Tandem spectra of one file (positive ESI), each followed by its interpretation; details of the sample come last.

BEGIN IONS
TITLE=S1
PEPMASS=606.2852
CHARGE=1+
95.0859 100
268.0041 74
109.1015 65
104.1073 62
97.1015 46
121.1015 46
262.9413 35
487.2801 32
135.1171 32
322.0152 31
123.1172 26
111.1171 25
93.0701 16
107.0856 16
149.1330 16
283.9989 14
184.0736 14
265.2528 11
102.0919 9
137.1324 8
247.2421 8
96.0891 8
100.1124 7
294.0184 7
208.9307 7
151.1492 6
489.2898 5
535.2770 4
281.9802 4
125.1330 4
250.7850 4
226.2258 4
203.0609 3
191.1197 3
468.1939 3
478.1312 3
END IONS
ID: Low-mass fragments fit 149.1330 C11H17+, 137.1324 C10H17+, 135.1171 C10H15+, 123.1172 C9H15+, 121.1015 C9H13+, 111.1171 C8H15+, 109.1015 C8H13+, 107.0856 C8H11+, 104.1073 C5H14NO+, 102.0919 C5H12NO+, 100.1124 C6H14N+, 97.1015 C7H13+, 95.0859 C7H11+, 93.0701 C7H9+. RT 1377 s.

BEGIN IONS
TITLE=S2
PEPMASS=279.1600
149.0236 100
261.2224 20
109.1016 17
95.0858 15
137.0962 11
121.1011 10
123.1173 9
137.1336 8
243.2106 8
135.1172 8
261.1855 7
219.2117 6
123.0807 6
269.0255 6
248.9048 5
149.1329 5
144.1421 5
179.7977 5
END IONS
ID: C16H23O4+; most likely C16H22O4 as [M+H]+. No structure assigned. Likely class: Benzene and substituted derivatives. RT 1378 s.
Possible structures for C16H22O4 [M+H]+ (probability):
Dibutyl phthalate, CCCCOC(=O)c1ccccc1C(=O)OCCCC: 30%
Diisobutyl phthalate, CC(C)COC(=O)c1ccccc1C(=O)OCC(C)C: 7%
MEHP, CCCCC(CC)COC(=O)c1ccccc1C(=O)O: 5%
not listed: 58%
Assigned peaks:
95.0858 = C7H11+
109.1016 = C8H13+
121.1011 = C9H13+
123.0807 = C8H11O+
123.1173 = C9H15+
135.1172 = C10H15+
137.0962 = C9H13O+
137.1336 = C10H17+
149.0236 = C8H5O3+
149.1329 = C11H17+

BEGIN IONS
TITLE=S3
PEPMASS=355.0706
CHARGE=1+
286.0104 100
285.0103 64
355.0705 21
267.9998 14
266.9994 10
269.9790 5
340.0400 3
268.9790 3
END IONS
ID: Likely siloxane background ion. This scan alone may not settle the call. RT 1424 s.

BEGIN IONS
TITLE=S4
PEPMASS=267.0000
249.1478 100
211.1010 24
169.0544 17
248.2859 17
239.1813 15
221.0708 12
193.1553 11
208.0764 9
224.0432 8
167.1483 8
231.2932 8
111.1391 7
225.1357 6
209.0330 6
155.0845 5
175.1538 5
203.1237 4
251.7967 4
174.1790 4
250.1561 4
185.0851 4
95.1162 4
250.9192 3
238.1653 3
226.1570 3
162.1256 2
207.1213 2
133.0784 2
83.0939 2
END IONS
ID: Likely inorganic or metal-containing ion. This scan alone may not settle the call. RT 1426 s.

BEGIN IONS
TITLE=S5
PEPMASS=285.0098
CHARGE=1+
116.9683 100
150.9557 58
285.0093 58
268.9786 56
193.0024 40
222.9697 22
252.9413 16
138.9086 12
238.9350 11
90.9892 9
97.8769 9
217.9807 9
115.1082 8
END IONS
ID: Likely inorganic or metal-containing ion. RT 1428 s.

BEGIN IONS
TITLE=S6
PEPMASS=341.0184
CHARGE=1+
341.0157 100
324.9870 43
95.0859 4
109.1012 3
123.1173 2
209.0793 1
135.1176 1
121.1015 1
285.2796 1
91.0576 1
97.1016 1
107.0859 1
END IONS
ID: Formula candidates: C10H15O9P2+ (74% of fragment height); C12H15KO7P+ (74% of fragment height). Top candidate: [M+H]+ of C10H14O9P2. Under C10H15O9P2+: assigned ions: 324.9870 C9H11O9P2+, 109.1012 C8H13+, 95.0859 C7H11+. RT 1441 s.

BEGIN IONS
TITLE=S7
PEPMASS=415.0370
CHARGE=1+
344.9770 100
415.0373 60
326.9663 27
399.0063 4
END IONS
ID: Likely inorganic or metal-containing ion. RT 1448 s.

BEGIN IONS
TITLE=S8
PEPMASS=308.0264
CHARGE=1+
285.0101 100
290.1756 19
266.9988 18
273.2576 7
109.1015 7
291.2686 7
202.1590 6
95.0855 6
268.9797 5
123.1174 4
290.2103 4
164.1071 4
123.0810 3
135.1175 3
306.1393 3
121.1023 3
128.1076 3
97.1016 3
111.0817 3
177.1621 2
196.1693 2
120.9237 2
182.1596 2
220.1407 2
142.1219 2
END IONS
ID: Likely siloxane background ion. RT 1458 s.

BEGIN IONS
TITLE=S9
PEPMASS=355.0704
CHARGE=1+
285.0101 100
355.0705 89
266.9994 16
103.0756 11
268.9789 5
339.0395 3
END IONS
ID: Likely siloxane background ion. RT 1468 s.

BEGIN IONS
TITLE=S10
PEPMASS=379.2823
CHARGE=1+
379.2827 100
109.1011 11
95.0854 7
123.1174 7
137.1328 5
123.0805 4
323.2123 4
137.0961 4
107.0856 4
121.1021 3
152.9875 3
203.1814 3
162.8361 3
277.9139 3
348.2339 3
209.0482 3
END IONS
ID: Low-mass fragments fit 137.1328 C10H17+, 123.1174 C9H15+, 123.0805 C8H11O+, 121.1021 C9H13+, 109.1011 C8H13+, 107.0856 C8H11+, 95.0854 C7H11+. RT 1473 s.

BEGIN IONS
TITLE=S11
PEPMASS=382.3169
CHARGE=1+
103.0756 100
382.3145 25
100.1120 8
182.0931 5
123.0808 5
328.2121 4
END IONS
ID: Low-mass fragments fit 123.0808 C8H11O+, 103.0756 C5H11O2+, 100.1120 C6H14N+. RT 1474 s.

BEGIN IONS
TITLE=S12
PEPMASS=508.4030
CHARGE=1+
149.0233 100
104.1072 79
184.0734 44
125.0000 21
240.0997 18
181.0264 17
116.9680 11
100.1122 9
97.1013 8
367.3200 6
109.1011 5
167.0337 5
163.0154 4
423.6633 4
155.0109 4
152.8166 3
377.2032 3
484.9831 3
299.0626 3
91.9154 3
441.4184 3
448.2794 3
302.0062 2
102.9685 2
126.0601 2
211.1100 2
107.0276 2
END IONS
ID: Formula candidates: C27H58NO5S+ (58% of fragment height). Low-mass fragments fit 109.1011 C8H13+, 104.1072 C5H14NO+, 100.1122 C6H14N+, 97.1013 C7H13+. RT 1488 s.

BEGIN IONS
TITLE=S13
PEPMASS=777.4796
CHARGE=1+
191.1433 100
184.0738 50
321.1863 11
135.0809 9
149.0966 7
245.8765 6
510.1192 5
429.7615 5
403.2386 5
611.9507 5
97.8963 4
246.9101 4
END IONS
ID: Low-mass fragments fit 149.0966 C10H13O+, 135.0809 C9H11O+. RT 1498 s.

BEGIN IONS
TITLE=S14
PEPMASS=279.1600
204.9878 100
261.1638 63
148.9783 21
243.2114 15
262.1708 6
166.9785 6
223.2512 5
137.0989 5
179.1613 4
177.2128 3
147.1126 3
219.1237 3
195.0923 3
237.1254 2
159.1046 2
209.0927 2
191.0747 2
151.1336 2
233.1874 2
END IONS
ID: The ion is C16H23O4+. This scan alone may not settle the call. Much of the strong signal is not assigned to this ion. RT 1504 s.

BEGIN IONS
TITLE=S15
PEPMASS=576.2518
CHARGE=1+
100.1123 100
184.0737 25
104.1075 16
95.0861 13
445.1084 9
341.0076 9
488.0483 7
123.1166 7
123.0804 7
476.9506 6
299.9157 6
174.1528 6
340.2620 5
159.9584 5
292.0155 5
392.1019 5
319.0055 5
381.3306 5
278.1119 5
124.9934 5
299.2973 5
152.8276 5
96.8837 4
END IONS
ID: Low-mass fragments fit 123.1166 C9H15+, 104.1075 C5H14NO+, 100.1123 C6H14N+, 95.0861 C7H11+. RT 1531 s.

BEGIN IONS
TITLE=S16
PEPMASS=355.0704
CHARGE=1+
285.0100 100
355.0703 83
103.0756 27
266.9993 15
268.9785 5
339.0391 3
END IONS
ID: Likely siloxane background ion. RT 1548 s.

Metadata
Organism or sample type: Mus musculus
MS platform: LTQ Orbitrap Velos
Sample: time: 2 days; material: lung; method: lipidomics LC-MS/MS positive mode, LTQ Orbitrap Velos
Project: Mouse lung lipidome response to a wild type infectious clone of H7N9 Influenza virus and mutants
